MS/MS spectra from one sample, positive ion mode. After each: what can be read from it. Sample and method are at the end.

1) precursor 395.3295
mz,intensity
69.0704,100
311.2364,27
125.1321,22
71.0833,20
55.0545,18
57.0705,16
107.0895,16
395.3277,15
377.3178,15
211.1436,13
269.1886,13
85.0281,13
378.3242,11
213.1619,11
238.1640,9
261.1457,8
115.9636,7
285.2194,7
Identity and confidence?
Tentative composition C28H43O+. It comes off at 14.6 min.
Fragment ions: m/z 55.0545 C4H7+ | m/z 57.0705 C4H9+ | m/z 69.0704 C5H9+ | m/z 125.1321 C9H17+ | m/z 269.1886 C19H25O+ | m/z 285.2194 C20H29O+ | m/z 311.2364 C22H31O+ | m/z 377.3178 C28H41+ | m/z 395.3277 precursor
Chance of each structure for C28H42O [M+H]+: 24-methylcholesta-5,7,14,22-tetraen-3beta-ol, CC(C)C(C)C=CC(C)C1CC=C2C3=CC=C4CC(O)CCC4(C)C3CCC21C (19%) | none of these (81%)

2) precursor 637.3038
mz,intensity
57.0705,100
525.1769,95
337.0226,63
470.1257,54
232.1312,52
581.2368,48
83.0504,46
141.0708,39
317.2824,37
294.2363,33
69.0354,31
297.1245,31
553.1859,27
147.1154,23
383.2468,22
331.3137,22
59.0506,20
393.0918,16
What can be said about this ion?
[M+Na]+ of C23H46N6O13; probably Neomycin, NCC1OC(OC2C(CO)OC(OC3C(O)C(N)CC(N)C3OC3OC(CN)C(O)C(O)C3N)C2O)C(N)C(O)C1O or a near isomer. Class: Organooxygen compounds. It comes off at 14.6 min.
Fragment ions: m/z 57.0705 C4H9+ | m/z 232.1312 C12H19NNaO2+ | m/z 525.1769 C15H30N6NaO13+ | m/z 581.2368 C19H38N6NaO13+
Chance of each structure for C23H46N6O13 [M+Na]+: Neomycin, NCC1OC(OC2C(CO)OC(OC3C(O)C(N)CC(N)C3OC3OC(CN)C(O)C(O)C3N)C2O)C(N)C(O)C1O (87%) | none of these (13%)

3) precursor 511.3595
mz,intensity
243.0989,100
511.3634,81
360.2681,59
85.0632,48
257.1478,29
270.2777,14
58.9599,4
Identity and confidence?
Tentative composition C27H52NaO7+. Another ion of the same compound would help confirm this. It comes off at 14.6 min.

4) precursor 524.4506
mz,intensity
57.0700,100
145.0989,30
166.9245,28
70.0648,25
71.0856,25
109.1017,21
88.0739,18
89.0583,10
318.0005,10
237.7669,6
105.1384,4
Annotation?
Tentative composition C28H62NO7+. This scan alone may not settle the call. It comes off at 14.6 min.
Fragment ions: m/z 57.0700 C4H9+ | m/z 71.0856 C5H11+ | m/z 109.1017 C8H13+

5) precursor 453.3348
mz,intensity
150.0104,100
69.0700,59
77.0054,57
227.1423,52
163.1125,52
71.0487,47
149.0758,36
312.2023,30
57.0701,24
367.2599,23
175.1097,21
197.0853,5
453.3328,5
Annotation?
Tentative composition C30H45O3+. This scan alone may not settle the call. It comes off at 14.6 min.
Fragment ions: m/z 57.0701 C4H9+ | m/z 69.0700 C5H9+ | m/z 71.0487 C4H7O+ | m/z 163.1125 C11H15O+ | m/z 227.1423 C16H19O+ | m/z 453.3328 precursor

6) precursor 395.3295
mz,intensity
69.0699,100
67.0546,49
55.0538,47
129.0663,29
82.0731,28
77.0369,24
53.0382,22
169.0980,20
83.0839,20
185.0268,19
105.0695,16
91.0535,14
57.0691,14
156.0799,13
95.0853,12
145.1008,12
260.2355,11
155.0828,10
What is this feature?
Tentative composition C28H43O+. It comes off at 14.6 min.
Fragment ions: m/z 53.0382 C4H5+ | m/z 55.0538 C4H7+ | m/z 57.0691 C4H9+ | m/z 67.0546 C5H7+ | m/z 69.0699 C5H9+ | m/z 91.0535 C7H7+ | m/z 95.0853 C7H11+ | m/z 105.0695 C8H9+ | m/z 145.1008 C11H13+

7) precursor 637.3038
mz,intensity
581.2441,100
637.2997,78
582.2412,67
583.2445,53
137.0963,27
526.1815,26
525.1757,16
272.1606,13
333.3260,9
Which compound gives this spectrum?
The ion is C23H46N6NaO13+. This scan alone may not settle the call. It comes off at 14.6 min.

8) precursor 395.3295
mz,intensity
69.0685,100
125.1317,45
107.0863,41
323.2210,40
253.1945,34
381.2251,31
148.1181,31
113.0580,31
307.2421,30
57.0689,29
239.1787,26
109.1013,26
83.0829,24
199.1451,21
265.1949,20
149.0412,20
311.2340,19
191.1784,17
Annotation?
The ion is C28H43O+. This scan alone may not settle the call. It comes off at 14.6 min.

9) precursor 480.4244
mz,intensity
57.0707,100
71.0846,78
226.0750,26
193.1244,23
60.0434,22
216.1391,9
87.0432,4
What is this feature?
The ion is C26H58NO6+. Class: Organooxygen compounds. This scan alone may not settle the call. It comes off at 14.6 min.
Fragment ions: m/z 57.0707 C4H9+ | m/z 71.0846 C5H11+

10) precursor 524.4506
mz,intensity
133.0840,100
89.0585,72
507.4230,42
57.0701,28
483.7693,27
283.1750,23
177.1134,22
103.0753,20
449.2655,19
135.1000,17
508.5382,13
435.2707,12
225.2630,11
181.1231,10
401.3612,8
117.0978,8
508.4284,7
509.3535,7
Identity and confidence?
Tentative composition C28H62NO7+. It comes off at 14.6 min.

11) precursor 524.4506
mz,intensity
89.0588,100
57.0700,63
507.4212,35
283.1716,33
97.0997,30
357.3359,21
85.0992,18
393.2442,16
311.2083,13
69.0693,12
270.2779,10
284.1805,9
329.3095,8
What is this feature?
[M+NH4]+ of C28H58O7; a weak lead is CCCCCCCCCCCCCCCCOCCOCCOCCOCCOCCOCCO or something close to it. It comes off at 14.6 min.
Fragment ions: m/z 57.0700 C4H9+ | m/z 69.0693 C5H9+ | m/z 270.2779 C17H36NO+
Chance of each structure for C28H58O7 [M+NH4]+: CCCCCCCCCCCCCCCCOCCOCCOCCOCCOCCOCCO (58%) | none of these (42%)

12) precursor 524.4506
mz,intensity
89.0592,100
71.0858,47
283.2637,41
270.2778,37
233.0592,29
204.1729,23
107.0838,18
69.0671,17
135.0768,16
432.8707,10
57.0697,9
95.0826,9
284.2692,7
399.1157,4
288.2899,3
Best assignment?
Tentative composition C28H62NO7+. It comes off at 14.6 min.
Fragment ions: m/z 57.0697 C4H9+ | m/z 71.0858 C5H11+ | m/z 270.2778 C17H36NO+ | m/z 283.2637 C18H35O2+

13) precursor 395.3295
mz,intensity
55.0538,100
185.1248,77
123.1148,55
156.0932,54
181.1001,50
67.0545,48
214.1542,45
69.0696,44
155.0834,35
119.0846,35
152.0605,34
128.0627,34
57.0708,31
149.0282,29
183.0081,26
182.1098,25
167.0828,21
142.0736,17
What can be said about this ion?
Tentative composition C28H43O+. This scan alone may not settle the call. It comes off at 14.6 min.

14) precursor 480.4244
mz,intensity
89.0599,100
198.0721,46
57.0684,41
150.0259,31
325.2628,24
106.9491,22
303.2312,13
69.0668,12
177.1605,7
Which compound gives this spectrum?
Tentative composition C26H58NO6+. It comes off at 14.6 min.

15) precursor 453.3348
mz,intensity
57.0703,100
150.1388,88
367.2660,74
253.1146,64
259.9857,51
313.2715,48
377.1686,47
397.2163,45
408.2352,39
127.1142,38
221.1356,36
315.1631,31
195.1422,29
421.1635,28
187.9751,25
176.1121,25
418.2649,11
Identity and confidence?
Tentative composition C30H45O3+. This scan alone may not settle the call. Much of the strong signal is not assigned to this ion. It comes off at 14.6 min.

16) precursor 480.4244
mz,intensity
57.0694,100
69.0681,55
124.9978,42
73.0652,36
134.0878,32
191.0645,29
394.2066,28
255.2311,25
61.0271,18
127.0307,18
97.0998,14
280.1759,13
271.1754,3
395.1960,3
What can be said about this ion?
The ion is C26H58NO6+. This scan alone may not settle the call. Much of the strong signal is not assigned to this ion. It comes off at 14.7 min.

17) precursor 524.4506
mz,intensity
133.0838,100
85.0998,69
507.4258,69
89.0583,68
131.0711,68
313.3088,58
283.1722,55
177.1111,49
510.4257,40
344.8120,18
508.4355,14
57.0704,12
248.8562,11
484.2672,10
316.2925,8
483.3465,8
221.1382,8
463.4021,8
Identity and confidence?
Tentative composition C28H62NO7+. This scan alone may not settle the call. It comes off at 14.6 min.

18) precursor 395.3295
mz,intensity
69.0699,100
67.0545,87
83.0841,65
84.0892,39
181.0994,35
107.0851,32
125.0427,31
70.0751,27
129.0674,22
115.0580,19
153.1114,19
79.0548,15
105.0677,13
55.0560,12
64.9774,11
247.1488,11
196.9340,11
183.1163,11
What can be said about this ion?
Tentative composition C28H43O+. This scan alone may not settle the call. It comes off at 14.6 min.

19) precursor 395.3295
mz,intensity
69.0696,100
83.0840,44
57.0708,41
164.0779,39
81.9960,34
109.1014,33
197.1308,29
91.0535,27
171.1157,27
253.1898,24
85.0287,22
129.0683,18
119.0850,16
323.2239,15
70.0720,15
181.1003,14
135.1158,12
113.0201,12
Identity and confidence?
Tentative composition C28H43O+. This scan alone may not settle the call. It comes off at 14.6 min.

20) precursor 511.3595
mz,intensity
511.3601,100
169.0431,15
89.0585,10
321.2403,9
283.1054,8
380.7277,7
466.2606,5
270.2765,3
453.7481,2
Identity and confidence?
Tentative composition C27H52NaO7+. Another ion of the same compound would help confirm this. It comes off at 14.6 min.

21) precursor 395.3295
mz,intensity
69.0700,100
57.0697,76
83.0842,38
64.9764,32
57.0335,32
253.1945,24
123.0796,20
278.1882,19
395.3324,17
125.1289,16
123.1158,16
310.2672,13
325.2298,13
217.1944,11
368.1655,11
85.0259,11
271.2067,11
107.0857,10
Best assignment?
Tentative composition C28H43O+. This scan alone may not settle the call. It comes off at 14.6 min.
Fragment ions: m/z 57.0335 C3H5O+ | m/z 57.0697 C4H9+ | m/z 69.0700 C5H9+ | m/z 107.0857 C8H11+ | m/z 123.0796 C8H11O+ | m/z 123.1158 C9H15+ | m/z 217.1944 C16H25+ | m/z 253.1945 C19H25+ | m/z 271.2067 C19H27O+ | m/z 395.3324 precursor

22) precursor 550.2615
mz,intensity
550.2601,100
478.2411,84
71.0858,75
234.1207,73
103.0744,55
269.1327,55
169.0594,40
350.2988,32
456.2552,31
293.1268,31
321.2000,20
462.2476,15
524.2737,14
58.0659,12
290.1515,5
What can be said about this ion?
Fragments with one fitting formula: 71.0858 C5H11+, 58.0659 C3H8N+. No formula scored well. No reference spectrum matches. It comes off at 14.6 min.

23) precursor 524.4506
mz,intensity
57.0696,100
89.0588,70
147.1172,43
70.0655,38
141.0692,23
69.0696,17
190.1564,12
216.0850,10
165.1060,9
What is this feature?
Tentative composition C28H62NO7+. It comes off at 14.6 min.
Fragment ions: m/z 57.0696 C4H9+ | m/z 69.0696 C5H9+ | m/z 141.0692 C11H9+ | m/z 147.1172 C11H15+

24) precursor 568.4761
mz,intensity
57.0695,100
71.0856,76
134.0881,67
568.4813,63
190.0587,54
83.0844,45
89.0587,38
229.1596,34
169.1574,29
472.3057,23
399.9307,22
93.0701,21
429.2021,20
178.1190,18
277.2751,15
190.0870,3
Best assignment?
Tentative composition C30H66NO8+. This scan alone may not settle the call. It comes off at 14.6 min.
Fragment ions: m/z 57.0695 C4H9+ | m/z 71.0856 C5H11+ | m/z 83.0844 C6H11+ | m/z 93.0701 C7H9+ | m/z 229.1596 C16H21O+ | m/z 568.4813 precursor
Chance of each structure for C30H62O8 [M+NH4]+: CCCCCCCCCCCCCCCCOCCOCCOCCOCCOCCOCCOCCO (29%) | none of these (71%)

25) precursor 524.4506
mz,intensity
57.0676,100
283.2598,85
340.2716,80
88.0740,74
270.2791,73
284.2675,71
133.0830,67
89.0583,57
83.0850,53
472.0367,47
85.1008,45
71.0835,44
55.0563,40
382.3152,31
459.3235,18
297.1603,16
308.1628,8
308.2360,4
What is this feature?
Tentative composition C28H62NO7+. Much of the strong signal is not assigned to this ion. It comes off at 14.6 min.

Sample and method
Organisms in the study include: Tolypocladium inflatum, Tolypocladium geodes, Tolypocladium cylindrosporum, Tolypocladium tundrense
MS platform: 6545 Q-TOF LC/MS
Study design: Prefractions and HPLC fractions from four Tolypocladium fungal species were analysed by LC-MS and molecular networking to find peptaibols and related peptides such as tolypocladamide. The runs include methanol blanks and successive fractionation steps of T. inflatum.
Preparation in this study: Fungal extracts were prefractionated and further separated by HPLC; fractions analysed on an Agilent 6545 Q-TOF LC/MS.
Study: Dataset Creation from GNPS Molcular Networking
